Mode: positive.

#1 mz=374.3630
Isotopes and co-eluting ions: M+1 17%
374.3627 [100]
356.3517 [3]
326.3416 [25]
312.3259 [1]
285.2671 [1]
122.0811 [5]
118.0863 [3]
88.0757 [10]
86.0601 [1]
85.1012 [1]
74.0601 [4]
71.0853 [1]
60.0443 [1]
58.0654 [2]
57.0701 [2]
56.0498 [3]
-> [M+H]+ of C22H47NO3; a weak lead is N,N-bis(2-hydroxyethyl)octadecan-1-amine oxide, CCCCCCCCCCCCCCCCCC[N+]([O-])(CCO)CCO or something close to it. Likely class: Organonitrogen compounds. Confidence 0.60. Eluted at 884 s. Collision energy 32.
Peak assignments: 374.3627 C22H48NO3+ precursor | 356.3517 C22H46NO2+ (loss of H2O) | 326.3416 C21H44NO+ (loss of CH4O2) | 122.0811 C4H12NO3+ | 118.0863 C5H12NO2+ | 88.0757 C4H10NO+ | 74.0601 C3H8NO+ | 71.0853 C5H11+ | 58.0654 C3H8N+ | 57.0701 C4H9+ | 56.0498 C3H6N+
Candidates for C22H47NO3 [M+H]+, with the chance of each: N,N-bis(2-hydroxyethyl)octadecan-1-amine oxide, CCCCCCCCCCCCCCCCCC[N+]([O-])(CCO)CCO: 0.60 | other: 0.40

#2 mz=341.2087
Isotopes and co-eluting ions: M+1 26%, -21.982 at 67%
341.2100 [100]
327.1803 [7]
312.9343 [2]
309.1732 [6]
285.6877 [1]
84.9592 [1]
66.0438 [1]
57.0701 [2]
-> The ion is C20H30NaO3+. Another ion of the same compound would help confirm this. Eluted at 884 s. Collision energy 32.

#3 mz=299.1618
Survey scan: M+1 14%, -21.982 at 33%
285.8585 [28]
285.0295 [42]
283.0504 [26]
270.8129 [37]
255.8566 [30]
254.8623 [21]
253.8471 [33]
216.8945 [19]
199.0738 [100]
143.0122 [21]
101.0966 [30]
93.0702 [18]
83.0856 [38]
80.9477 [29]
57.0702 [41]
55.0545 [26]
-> Likely Bis(2-butoxyethyl) hydrogen phosphate, CCCCOCCOP(=O)(O)OCCOCCCC or a close isomer (C12H27O6P, [M+H]+). Eluted at 884 s. Collision energy 32.

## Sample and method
Instrument: Thermo Q Exactive HF-X Orbitrap
Run type: pooled QC
Run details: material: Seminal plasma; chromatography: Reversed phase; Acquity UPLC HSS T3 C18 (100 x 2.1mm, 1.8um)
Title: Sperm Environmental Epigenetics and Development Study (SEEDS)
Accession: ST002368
